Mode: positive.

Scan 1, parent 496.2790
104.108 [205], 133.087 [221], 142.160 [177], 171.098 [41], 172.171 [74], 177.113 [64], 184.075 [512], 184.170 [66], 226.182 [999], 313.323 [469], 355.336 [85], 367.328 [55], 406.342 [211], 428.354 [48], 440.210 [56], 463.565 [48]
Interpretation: By mass alone: 172.171 C10H22NO+, 142.160 C9H20N+, 133.087 C6H13O3+, 104.108 C5H14NO+. Possible markers: 133.087 (polyethylene glycol unit), 104.108 (choline). Elutes at 1709 s.

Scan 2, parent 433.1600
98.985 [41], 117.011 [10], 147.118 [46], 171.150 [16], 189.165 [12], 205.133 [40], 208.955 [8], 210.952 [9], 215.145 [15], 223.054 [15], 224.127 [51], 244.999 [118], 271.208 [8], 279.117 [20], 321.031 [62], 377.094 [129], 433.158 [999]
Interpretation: By mass alone: 171.150 C9H19N2O+, 147.118 C11H15+. Elutes at 1712 s.

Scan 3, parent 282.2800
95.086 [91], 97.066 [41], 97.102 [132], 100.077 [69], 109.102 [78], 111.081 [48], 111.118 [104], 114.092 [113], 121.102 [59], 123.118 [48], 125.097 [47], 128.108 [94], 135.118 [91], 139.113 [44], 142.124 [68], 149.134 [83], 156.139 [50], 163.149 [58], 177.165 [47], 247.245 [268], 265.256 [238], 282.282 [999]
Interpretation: A weak lead: FA 18:1 amide, C18H35NO, [M+H]+. Estimated probability 0.53. Elutes at 1722 s.
Fragment ions: m/z 95.086 C7H11+; m/z 97.066 C6H9O+; m/z 97.102 C7H13+; m/z 100.077 C5H10NO+; m/z 109.102 C8H13+; m/z 111.081 C7H11O+; m/z 111.118 C8H15+; m/z 114.092 C6H12NO+; m/z 121.102 C9H13+; m/z 123.118 C9H15+; m/z 125.097 C8H13O+; m/z 128.108 C7H14NO+; m/z 135.118 C10H15+; m/z 139.113 C9H15O+; m/z 142.124 C8H16NO+; m/z 149.134 C11H17+; m/z 156.139 C9H18NO+; m/z 247.245 C18H31+; m/z 282.282 C18H36NO+ (precursor)

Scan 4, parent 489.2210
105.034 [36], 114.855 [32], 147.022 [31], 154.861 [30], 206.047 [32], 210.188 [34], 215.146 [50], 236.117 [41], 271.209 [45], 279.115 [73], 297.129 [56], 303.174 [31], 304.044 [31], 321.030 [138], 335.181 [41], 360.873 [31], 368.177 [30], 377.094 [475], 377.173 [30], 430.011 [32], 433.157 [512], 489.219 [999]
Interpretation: Candidate ion formulas, none certain: C24H33N4O5S+, score 0.14. Neutral losses: C4H8 to 433.157. Elutes at 1734 s.

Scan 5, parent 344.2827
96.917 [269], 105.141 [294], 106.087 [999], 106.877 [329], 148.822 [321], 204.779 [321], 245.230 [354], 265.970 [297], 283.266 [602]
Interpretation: Best ion formula, uncertain: C19H38NO4+. Elutes at 1751 s.

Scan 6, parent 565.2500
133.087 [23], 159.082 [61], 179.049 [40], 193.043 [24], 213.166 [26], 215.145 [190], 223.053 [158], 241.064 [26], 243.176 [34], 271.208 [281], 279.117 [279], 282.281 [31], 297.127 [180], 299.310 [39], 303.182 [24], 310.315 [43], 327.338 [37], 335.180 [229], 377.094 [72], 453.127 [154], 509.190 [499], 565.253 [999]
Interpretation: Best ion formula, uncertain: C29H43O7P2+. Estimated probability 0.58. Elutes at 1754 s.
Fragment ions: m/z 159.082 C11H11O+; m/z 213.166 C16H21+; m/z 215.145 C15H19O+; m/z 223.053 C11H12O3P+; m/z 241.064 C11H14O4P+; m/z 243.176 C17H23O+; m/z 271.208 C19H27O+; m/z 279.117 C15H20O3P+; m/z 297.127 C15H22O4P+; m/z 335.180 C19H28O3P+; m/z 377.094 C15H23O7P2+; m/z 453.127 C21H27O7P2+; m/z 509.190 C25H35O7P2+; m/z 565.253 C29H43O7P2+ (precursor)

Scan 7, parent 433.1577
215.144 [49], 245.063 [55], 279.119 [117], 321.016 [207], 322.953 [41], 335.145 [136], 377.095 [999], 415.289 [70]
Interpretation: Candidate ion formulas, none certain: C20H25N4O5S+, score 0.41. Neutral losses: C4H8 to 377.095. Elutes at 1779 s.

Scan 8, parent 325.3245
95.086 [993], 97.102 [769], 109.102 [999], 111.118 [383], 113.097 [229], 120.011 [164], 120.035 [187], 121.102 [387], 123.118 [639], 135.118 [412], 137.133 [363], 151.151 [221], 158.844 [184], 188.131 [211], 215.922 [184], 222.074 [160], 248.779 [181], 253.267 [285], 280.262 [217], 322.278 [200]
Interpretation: By mass alone: 123.118 C9H15+, 121.102 C9H13+, 113.097 C7H13O+, 111.118 C8H15+, 109.102 C8H13+, 97.102 C7H13+, 95.086 C7H11+. Elutes at 1791 s.

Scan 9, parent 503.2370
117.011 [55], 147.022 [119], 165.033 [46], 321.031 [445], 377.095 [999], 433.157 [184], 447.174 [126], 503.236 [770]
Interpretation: Candidate ion formulas, none certain: C24H41O7P2+, score 0.67. If right, neutral C24H40O7P2, [M+H]+. Under C24H41O7P2+: fragments: 447.174 C20H33O7P2+, 433.157 C19H31O7P2+, 377.095 C15H23O7P2+, 321.031 C11H15O7P2+, 165.033 C5H10O4P+, 147.022 C5H8O3P+. Neutral losses: C4H8 to 447.174. Elutes at 1792 s.

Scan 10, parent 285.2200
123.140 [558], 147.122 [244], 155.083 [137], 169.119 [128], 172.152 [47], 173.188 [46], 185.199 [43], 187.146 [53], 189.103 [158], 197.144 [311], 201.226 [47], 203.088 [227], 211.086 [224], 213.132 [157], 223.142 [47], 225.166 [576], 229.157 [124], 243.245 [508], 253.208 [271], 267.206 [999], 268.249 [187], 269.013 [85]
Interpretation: Best ion formula, uncertain: C15H29N2O3+. Much of the strong signal is not assigned to this ion. Elutes at 1802 s.

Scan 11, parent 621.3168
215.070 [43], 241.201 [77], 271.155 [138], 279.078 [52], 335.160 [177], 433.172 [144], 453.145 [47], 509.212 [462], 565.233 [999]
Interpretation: Ion formula C33H51O7P2+; adduct and structure open. A better scan would help confirm this. Much of the strong signal is not assigned to this ion. Elutes at 1814 s.

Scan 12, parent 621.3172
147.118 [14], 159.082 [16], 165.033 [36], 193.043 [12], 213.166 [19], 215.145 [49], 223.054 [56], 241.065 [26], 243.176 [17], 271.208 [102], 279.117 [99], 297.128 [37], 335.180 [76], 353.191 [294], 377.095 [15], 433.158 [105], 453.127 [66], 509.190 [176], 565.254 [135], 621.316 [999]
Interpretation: Likely formula C33H50O7P2 ([M+H]+, ion C33H51O7P2+). Estimated probability 0.84. Elutes at 1877 s.
Ranked candidates for C33H50O7P2 [M+H]+: CC(C)(C)c1ccc(OP2(=O)OCC3(CO2)COP(=O)(c2ccc(C(C)(C)C)cc2C(C)(C)C)OC3)c(C(C)(C)C)c1 (in silico) (0.08); CC(C)(C)c1ccc(OP2OCC3(CO2)COP(=O)(Oc2ccc(C(C)(C)C)cc2C(C)(C)C)OC3)c(C(C)(C)C)c1 (0.08); other (0.84)
Fragment ions: m/z 147.118 C11H15+; m/z 159.082 C11H11O+; m/z 165.033 C5H10O4P+; m/z 213.166 C16H21+; m/z 215.145 C15H19O+; m/z 223.054 C11H12O3P+; m/z 241.065 C11H14O4P+; m/z 243.176 C17H23O+; m/z 271.208 C19H27O+; m/z 279.117 C15H20O3P+; m/z 297.128 C15H22O4P+; m/z 335.180 C19H28O3P+; m/z 353.191 C19H30O4P+; m/z 377.095 C15H23O7P2+; m/z 433.158 C19H31O7P2+; m/z 453.127 C21H27O7P2+; m/z 509.190 C25H35O7P2+; m/z 565.254 C29H43O7P2+; m/z 621.316 C33H51O7P2+ (precursor)

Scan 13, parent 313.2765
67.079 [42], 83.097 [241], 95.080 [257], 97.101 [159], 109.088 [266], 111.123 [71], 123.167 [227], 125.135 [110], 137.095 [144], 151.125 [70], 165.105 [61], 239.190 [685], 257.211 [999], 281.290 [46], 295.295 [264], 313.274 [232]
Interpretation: Ion formula C19H37O3+; adduct and structure open. A better scan would help confirm this. Much of the strong signal is not assigned to this ion. Elutes at 1900 s.

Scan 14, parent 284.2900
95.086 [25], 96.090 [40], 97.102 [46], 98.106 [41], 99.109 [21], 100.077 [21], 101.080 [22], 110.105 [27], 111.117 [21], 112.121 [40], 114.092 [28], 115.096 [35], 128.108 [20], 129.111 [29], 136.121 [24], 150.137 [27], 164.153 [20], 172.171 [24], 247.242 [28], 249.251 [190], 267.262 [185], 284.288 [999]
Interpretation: Neutral losses: H2O + NH3 to 249.251. Elutes at 1911 s.

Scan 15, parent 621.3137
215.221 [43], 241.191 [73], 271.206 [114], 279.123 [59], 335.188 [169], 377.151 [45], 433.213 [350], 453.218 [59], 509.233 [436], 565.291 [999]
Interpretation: Ion formula C33H51O7P2+; adduct and structure open. A better scan would help confirm this. Elutes at 1943 s.

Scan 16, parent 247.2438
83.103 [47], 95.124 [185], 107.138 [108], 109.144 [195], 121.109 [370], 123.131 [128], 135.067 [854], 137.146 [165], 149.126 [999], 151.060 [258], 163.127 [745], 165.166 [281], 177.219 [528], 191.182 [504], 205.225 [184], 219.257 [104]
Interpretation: Ion formula C18H31+; adduct and structure open. A better scan would help confirm this. Much of the strong signal is not assigned to this ion. Elutes at 1971 s.

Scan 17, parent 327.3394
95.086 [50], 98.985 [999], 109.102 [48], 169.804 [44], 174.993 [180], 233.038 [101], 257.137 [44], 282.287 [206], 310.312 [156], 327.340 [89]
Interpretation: Ion formula C20H43N2O+; adduct and structure open. A better scan would help confirm this. Elutes at 1999 s.

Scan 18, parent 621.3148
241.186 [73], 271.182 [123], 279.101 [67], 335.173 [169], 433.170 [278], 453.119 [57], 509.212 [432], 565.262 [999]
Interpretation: Ion formula C33H51O7P2+; adduct and structure open. A better scan would help confirm this. Elutes at 2006 s.

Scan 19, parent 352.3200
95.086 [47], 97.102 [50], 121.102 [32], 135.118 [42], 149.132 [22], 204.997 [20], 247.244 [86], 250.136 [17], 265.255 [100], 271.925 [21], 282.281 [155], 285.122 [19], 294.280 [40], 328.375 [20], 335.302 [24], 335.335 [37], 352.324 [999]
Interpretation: By mass alone: 135.118 C10H15+, 121.102 C9H13+, 97.102 C7H13+, 95.086 C7H11+. Elutes at 2018 s.

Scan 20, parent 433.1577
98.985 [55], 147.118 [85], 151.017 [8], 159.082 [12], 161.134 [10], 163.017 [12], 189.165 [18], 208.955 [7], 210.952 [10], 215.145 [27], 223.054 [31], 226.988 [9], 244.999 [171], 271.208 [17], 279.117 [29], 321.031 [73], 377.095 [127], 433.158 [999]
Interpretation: Candidate ion formulas, none certain: C24H27NaO4P+, score 0.30. Neutral losses: C4H8 to 377.095. By mass alone: 161.134 C12H17+, 147.118 C11H15+. Elutes at 2032 s.

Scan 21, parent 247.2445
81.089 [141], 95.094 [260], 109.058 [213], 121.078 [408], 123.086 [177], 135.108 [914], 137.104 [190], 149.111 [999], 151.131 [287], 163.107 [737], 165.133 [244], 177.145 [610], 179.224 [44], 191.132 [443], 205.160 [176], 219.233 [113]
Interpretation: Ion formula C18H31+; adduct and structure open. A better scan would help confirm this. Much of the strong signal is not assigned to this ion. Elutes at 2035 s.

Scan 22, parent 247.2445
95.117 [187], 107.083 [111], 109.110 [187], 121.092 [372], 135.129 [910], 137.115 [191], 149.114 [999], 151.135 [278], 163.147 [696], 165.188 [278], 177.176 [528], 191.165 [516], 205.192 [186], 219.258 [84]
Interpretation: Ion formula C18H31+; adduct and structure open. A better scan would help confirm this. Much of the strong signal is not assigned to this ion. Elutes at 2036 s.

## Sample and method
Source: Mus musculus
Mass spectrometer: LTQ Orbitrap Velos
Preparation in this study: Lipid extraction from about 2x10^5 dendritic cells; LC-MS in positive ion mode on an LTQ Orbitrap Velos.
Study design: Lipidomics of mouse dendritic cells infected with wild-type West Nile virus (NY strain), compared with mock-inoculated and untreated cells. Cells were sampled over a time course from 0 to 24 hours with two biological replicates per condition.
Material: dendritic cells
Treatment: West Nile virus wild type (WNV-NY)
Method: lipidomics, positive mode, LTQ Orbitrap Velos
Time: 24 h
Dataset: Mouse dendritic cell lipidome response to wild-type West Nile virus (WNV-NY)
